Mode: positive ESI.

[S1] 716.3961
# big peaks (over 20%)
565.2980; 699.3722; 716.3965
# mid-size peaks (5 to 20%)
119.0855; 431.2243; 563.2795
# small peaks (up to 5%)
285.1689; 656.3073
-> Precursor loses NH3 to 699.3722. By mass alone: 119.0855 C9H11+. Ranked ion formulas (unconfirmed): C37H59NNaO11+, score 0.21. RT = 4.2 min

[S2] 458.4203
# big peaks (over 20%)
88.1123 [C5H14N+]; 458.4163 [precursor]
# mid-size peaks (5 to 20%)
119.0887; 137.1308; 282.2437; 315.1886; 377.3386 [C25H45O2+ (C2H11NO2 lost)]; 391.3537 [C26H47O2+ (CH9NO2 lost)]; 397.2961; 398.2858; 398.3075; 423.3704; 441.3265; 441.3828; 441.4090
# small peaks (up to 5%)
281.2427; 281.2534; 373.1664; 409.3723; 423.3132
-> Tentative composition C27H56NO4+. RT = 4.2 min

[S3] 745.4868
# big peaks (over 20%)
219.1730 [C15H23O+]; 745.4865 [precursor]
# mid-size peaks (5 to 20%)
728.4625 [C44H62N3O6+ (NH3 lost)]
# small peaks (up to 5%)
163.1098; 672.3994 [C40H54N3O6+ (C4H11N lost)]
-> [M+NH4]+ of C44H61N3O6; best candidate, uncertain: CC(C)(C)c1cc(Cn2c(=O)n(Cc3cc(C(C)(C)C)c(O)c(C(C)(C)C)c3)c(=O)n(Cc3cc(C(C)(C)C)c(O)c(C(C)(C)C)c3)c2=O)ccc1O. Class: Benzene and substituted derivatives. RT = 4.2 min.
Candidates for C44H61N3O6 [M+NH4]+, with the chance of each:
- 67% CC(C)(C)c1cc(Cn2c(=O)n(Cc3cc(C(C)(C)C)c(O)c(C(C)(C)C)c3)c(=O)n(Cc3cc(C(C)(C)C)c(O)c(C(C)(C)C)c3)c2=O)ccc1O
- 33% something else

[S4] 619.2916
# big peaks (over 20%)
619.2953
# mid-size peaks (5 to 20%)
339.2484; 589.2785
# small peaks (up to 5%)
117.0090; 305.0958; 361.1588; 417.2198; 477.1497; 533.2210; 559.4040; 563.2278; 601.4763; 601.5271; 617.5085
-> Precursor loses CH2O to 589.2785, C4H8 to 563.2278. RT = 4.4 min

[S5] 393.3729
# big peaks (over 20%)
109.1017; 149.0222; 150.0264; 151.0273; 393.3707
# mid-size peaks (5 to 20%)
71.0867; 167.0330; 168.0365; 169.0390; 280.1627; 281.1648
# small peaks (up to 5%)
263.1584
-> Tentative composition C26H49O2+. This ion alone may not settle the call. Much of the strong signal is not assigned to this ion. RT = 4.6 min

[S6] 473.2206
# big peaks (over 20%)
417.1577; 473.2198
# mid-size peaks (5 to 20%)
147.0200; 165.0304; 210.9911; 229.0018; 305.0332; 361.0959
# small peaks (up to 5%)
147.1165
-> Precursor loses C4H8 to 417.1577. Ranked ion formulas (unconfirmed): C23H39O6P2+, score 0.16. RT = 4.6 min

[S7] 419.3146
# big peaks (over 20%)
149.0219 [C8H5O3+]; 419.3145 [precursor]
# mid-size peaks (5 to 20%)
57.0726; 71.0874; 85.1011 [C6H13+]; 127.1479 [C9H19+]; 275.1656
# small peaks (up to 5%)
167.0364; 293.1781
-> Tentative composition C26H43O4+. The call may need more than this one scan. RT = 4.7 min

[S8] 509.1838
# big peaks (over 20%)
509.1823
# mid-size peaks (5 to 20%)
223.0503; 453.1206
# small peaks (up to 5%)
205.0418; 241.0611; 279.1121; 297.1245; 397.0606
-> Reads as metal adduct ion. RT = 4.7 min

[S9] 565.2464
# big peaks (over 20%)
509.1834 [C25H35O7P2+ (C4H8 lost)]; 565.2452 [precursor]
# mid-size peaks (5 to 20%)
223.0513 [C11H12O3P+]; 271.2033 [C19H27O+]; 279.1121; 335.1767; 453.1207 [C21H27O7P2+]
# small peaks (up to 5%)
397.0572 [C17H19O7P2+]
-> Tentative composition C29H43O7P2+. RT = 4.7 min

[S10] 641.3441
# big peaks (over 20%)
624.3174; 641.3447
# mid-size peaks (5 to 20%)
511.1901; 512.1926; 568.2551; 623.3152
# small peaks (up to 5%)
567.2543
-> Precursor loses NH3 to 624.3174. Ranked ion formulas (unconfirmed): C35H49N2O9+, score 0.19. RT = 4.8 min

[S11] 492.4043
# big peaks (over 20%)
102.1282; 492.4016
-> Tentative composition C30H54NO4+. RT = 4.9 min

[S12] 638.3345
# big peaks (over 20%)
621.3083 [C33H51O7P2+ (NH3 lost)]
# mid-size peaks (5 to 20%)
509.1848 [C25H35O7P2+]; 565.2468 [C29H43O7P2+ (C4H11N lost)]; 638.3354 [precursor]
-> Tentative composition C33H54NO7P2+. RT = 4.9 min.
Candidates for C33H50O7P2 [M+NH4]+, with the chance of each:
- 39% CC(C)(C)c1ccc(OP2OCC3(CO2)COP(=O)(Oc2ccc(C(C)(C)C)cc2C(C)(C)C)OC3)c(C(C)(C)C)c1
- 61% something else

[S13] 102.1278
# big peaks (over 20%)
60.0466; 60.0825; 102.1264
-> Tentative composition C6H16N+. Much of the strong signal is not assigned to this ion. RT = 5.0 min

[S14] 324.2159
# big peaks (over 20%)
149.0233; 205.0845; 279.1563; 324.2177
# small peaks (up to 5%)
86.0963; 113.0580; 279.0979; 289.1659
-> The ion is C18H30NO4+. A better scan would help confirm this. RT = 5.0 min

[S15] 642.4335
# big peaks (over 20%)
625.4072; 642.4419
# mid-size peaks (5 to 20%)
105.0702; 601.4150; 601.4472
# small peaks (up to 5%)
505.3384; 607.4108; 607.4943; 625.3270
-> Precursor loses NH3 to 625.4072. By mass alone: 105.0702 C8H9+. RT = 5.1 min

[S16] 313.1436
# big peaks (over 20%)
91.0547 [C7H7+]; 149.0223 [C8H5O3+]; 205.0851 [C12H13O3+]; 313.1429 [precursor]
# mid-size peaks (5 to 20%)
239.0753
-> [M+H]+ of C19H20O4; probably Benzyl butyl phthalate, CCCCOC(=O)c1ccccc1C(=O)OCc1ccccc1 or a near isomer. Class: Benzene and substituted derivatives. RT = 5.1 min.
Candidates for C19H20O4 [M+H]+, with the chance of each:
- 45% Benzyl butyl phthalate, CCCCOC(=O)c1ccccc1C(=O)OCc1ccccc1
- 55% something else

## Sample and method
Organism: Homo sapiens
This injection: time: 12 months; material: serum; treatment: subcutaneous leptin; clinical group: fatty liver disease (NAFLD); method: positive mode QTOF
Study: Metabolomics Workbench ST000677 - GNPS - Nonalcoholic steatohepatitis (NASH) changes with S.Q. Leptin administrations
Repository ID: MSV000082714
